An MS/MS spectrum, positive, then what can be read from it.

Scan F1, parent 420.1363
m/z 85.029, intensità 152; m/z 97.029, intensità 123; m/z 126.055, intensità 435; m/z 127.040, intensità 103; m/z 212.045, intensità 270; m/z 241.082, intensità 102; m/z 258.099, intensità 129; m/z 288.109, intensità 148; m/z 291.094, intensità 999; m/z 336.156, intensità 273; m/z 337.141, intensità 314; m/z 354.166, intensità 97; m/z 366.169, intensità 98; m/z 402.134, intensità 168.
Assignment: By mass alone: 127.040 C6H7O3+, 126.055 C6H8NO2+, 97.029 C5H5O2+, 85.029 C4H5O2+. Ranked ion formulas (unconfirmed): C20H20F2N3O5+ (77% of fragment height). Retention 3.3 min.

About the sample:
Source given for the study: cereal vinegar sediment (food)
Mass spectrometer: Q Exactive HF-X
Study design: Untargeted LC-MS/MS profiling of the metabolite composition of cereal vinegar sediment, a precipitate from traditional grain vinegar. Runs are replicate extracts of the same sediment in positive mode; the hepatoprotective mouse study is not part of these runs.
Extract: 80% methanol
Method: positive mode, HSS T3, Q Exactive HF-X
Material: cereal vinegar sediment
Study: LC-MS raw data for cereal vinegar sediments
